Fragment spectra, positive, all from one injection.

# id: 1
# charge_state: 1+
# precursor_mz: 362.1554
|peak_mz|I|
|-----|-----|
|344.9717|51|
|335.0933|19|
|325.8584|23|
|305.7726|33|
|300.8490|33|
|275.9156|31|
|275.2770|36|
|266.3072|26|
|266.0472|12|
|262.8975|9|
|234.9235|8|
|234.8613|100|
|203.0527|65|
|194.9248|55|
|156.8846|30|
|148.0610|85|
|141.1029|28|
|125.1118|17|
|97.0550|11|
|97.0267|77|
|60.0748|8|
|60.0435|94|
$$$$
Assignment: Fragments with one fitting formula: 141.1029 C7H13N2O+, 60.0435 C2H6NO+. Eluted at 7.2 min.

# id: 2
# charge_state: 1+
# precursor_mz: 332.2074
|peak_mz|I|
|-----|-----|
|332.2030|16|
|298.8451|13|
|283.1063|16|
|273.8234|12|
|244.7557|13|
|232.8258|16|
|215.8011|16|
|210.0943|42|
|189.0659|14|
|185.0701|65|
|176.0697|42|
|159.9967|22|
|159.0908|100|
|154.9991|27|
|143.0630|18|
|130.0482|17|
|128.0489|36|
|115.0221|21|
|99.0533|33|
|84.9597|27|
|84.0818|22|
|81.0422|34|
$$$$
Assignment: Fragments with one fitting formula: 159.0908 C10H11N2+, 128.0489 C9H6N+. Commonly read as 159.0908 (tryptophan immonium), though other structures fit. Eluted at 8.5 min.

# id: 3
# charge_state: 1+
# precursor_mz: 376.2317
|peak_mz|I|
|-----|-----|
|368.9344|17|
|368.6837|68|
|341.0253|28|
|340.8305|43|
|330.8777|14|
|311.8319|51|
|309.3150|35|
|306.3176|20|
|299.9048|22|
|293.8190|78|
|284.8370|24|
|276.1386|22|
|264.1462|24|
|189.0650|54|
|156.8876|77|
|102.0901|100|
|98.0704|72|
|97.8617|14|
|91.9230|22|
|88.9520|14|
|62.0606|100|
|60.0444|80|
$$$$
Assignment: Fragments with one fitting formula: 98.0704 C4H8N3+, 62.0606 C2H8NO+, 60.0444 C2H6NO+. Eluted at 7.6 min.

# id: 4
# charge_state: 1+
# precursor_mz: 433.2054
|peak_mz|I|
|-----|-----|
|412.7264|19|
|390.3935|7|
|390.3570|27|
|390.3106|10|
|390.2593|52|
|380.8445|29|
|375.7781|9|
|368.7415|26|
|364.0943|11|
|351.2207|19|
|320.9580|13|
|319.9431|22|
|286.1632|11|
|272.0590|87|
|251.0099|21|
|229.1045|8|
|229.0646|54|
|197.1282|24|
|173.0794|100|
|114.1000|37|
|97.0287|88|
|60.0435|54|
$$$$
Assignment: Fragments with one fitting formula: 97.0287 C5H5O2+, 60.0435 C2H6NO+. Eluted at 7.7 min.

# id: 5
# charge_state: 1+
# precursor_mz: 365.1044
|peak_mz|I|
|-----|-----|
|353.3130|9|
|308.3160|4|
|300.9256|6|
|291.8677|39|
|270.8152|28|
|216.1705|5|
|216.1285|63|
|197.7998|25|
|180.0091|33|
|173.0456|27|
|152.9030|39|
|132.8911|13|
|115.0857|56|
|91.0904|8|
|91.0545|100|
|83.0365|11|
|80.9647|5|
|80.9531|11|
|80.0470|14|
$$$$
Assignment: Fragments with one fitting formula: 115.0857 C5H11N2O+, 91.0545 C7H7+. Commonly read as 91.0545 (benzyl or tropylium), though other structures fit. Eluted at 6.1 min.

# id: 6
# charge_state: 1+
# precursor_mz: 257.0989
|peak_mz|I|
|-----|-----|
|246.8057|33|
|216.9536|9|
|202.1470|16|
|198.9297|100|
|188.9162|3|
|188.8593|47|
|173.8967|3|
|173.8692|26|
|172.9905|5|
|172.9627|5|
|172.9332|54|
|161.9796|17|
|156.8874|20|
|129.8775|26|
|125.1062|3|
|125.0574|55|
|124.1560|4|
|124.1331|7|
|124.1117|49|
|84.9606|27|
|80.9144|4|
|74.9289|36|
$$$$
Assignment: Precursor loses C5H8O4 to 125.0574. Eluted at 6.3 min.

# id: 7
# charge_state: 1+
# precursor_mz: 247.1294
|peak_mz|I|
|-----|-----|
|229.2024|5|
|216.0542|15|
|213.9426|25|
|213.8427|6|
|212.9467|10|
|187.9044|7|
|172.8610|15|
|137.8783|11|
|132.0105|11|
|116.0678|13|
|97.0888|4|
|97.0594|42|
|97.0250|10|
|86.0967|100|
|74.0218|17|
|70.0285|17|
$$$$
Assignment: Fragments with one fitting formula: 86.0967 C5H12N+, 70.0285 C3H4NO+. Commonly read as 86.0967 (leucine or isoleucine immonium), though other structures fit. Eluted at 6.0 min.

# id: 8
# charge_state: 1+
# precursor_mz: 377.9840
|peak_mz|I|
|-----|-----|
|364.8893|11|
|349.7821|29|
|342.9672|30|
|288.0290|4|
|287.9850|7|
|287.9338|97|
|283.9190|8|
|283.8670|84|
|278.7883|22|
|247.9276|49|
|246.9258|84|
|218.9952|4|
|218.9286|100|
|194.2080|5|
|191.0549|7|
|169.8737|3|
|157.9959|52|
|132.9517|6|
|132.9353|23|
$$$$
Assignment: Likely inorganic or metal-containing ion. (p = 0.65). Eluted at 7.1 min.

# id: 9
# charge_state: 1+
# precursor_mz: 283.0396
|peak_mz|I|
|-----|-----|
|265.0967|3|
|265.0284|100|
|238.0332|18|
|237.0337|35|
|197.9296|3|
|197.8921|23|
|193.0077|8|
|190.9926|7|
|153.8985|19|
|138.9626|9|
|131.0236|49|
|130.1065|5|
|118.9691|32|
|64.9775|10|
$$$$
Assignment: Precursor loses H2O to 265.0284, CH2O2 to 237.0337. Eluted at 7.0 min.

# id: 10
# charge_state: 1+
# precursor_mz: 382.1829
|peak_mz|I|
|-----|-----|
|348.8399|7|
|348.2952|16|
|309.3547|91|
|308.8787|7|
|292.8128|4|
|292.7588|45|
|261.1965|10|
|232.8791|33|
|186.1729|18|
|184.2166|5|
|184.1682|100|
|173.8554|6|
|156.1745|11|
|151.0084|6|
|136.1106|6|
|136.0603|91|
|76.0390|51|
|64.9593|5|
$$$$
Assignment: Ion formula probably C15H24N7O5+. (p = 0.61). Eluted at 7.8 min.
Annotated peaks: 76.0390 = C2H6NO2+; 136.0603 = C4H10NO4+
Candidates for C15H23N7O5 [M+H]+, with the chance of each: sinefungin, Nc1ncnc2c1ncn2C1OC(CC(N)CCC(N)C(=O)O)C(O)C1O (30%); Adomdb, CN(CCC(N)C(=O)O)CC1OC(n2cnc3c(N)ncnc32)C(O)C1O (4%); something else (66%)

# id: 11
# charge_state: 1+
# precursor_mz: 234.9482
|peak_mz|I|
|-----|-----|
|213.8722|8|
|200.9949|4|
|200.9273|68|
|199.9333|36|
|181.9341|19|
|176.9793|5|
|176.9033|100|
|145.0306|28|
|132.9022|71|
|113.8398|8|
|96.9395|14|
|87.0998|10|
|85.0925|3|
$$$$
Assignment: Likely inorganic or metal-containing ion. (p = 0.65). Eluted at 6.7 min.

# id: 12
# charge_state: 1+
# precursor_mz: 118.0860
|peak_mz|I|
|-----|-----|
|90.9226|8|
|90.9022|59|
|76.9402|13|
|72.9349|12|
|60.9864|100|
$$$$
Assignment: Ion formula probably C5H12NO2+. Much of the strong signal is not assigned to this ion. Eluted at 7.5 min.

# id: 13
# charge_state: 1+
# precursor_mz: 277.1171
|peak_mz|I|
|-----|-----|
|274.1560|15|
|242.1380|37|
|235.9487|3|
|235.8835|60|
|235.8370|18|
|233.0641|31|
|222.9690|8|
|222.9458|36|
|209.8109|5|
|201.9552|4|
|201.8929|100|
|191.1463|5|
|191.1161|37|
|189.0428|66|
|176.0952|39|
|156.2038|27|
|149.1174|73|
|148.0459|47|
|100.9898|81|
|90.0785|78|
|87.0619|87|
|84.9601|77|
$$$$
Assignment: Precursor loses C3H2O3 to 191.1161. Eluted at 8.3 min.

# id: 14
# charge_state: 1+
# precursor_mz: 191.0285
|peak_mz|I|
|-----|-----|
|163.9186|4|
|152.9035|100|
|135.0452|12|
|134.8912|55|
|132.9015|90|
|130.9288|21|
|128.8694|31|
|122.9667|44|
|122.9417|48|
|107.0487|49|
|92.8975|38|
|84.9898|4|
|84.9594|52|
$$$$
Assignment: Likely inorganic or metal-containing ion. (p = 0.65). Eluted at 6.5 min.

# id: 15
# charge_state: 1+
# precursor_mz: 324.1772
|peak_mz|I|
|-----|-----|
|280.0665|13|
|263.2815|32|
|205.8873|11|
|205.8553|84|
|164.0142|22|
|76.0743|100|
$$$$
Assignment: Ion formula probably C15H27NNaO5+. Another ion of the same compound would help confirm this. Much of the strong signal is not assigned to this ion. Eluted at 7.3 min.

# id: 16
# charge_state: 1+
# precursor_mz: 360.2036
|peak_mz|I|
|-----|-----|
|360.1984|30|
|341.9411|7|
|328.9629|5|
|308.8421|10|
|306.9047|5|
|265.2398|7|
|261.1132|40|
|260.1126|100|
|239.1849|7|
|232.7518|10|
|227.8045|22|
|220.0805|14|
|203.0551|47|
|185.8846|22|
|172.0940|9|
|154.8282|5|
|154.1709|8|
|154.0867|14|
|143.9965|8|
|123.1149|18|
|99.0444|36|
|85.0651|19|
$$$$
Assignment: Fragments with one fitting formula: 154.0867 C8H12NO2+, 99.0444 C5H7O2+, 85.0651 C5H9O+. Eluted at 7.7 min.

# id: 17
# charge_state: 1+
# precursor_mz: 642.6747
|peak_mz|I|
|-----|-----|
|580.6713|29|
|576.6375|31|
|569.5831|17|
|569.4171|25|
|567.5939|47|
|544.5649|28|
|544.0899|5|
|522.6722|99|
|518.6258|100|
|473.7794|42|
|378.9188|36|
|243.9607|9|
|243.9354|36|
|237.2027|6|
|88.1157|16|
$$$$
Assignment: Likely inorganic or metal-containing ion. (p = 0.65). Eluted at 6.5 min.

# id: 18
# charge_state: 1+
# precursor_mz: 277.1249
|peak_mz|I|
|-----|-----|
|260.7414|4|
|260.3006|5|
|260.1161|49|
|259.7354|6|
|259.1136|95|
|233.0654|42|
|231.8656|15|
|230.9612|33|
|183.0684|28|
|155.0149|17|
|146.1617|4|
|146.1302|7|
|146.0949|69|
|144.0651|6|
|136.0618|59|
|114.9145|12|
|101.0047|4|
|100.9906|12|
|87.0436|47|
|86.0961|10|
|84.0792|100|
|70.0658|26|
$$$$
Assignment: Precursor loses H2O to 259.1136. Fragments with one fitting formula: 144.0651 C6H10NO3+, 87.0436 C4H7O2+, 86.0961 C5H12N+, 70.0658 C4H8N+. Commonly read as 70.0658 (proline immonium), though other structures fit. Eluted at 8.0 min.

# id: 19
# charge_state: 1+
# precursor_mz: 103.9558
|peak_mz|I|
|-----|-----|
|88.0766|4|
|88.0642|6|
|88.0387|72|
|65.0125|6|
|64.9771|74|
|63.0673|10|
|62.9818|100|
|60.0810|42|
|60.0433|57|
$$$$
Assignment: Unassigned. Eluted at 8.8 min.

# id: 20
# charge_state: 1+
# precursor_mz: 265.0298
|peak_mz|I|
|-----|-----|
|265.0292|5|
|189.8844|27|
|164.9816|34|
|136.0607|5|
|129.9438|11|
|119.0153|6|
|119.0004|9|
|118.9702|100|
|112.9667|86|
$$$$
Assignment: Likely inorganic or metal-containing ion. (p = 0.65). Eluted at 7.1 min.

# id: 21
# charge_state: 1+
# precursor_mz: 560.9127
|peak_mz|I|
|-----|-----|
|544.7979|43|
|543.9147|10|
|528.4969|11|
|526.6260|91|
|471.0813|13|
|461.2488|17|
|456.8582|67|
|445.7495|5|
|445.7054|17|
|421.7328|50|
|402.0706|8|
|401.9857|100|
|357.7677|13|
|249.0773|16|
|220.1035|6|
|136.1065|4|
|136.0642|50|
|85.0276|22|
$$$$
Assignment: Likely inorganic or metal-containing ion. (p = 0.65). Eluted at 6.8 min.

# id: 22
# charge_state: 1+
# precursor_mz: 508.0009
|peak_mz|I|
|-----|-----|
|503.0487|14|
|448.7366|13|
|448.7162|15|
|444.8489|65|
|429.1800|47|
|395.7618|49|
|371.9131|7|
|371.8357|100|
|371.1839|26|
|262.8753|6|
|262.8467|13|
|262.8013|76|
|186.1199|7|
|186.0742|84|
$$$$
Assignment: Likely inorganic or metal-containing ion. (p = 0.65). Eluted at 6.6 min.

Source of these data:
Sample origin: Homo sapiens
MS platform: 6540 Q-TOF LC/MS
Preparation in this study: Intracellular metabolites extracted with cold acetonitrile/water and methanol:ACN:water; HSS T3 C18 reversed-phase UPLC, Agilent 6540 Q-TOF, positive mode, data-dependent MS/MS.
This injection: time: 16 h; treatment: unstimulated control; material: MAIT cells (CD161+ TCR Va7.2+), intracellular extract
Data set: Metabolomics Workbench ST001653 - GNPS Mucosal-Associated-Invariant-T (MAIT) cells stimulated with IL-12/IL-12, anti-CD3/CD28 or both for 16 hours
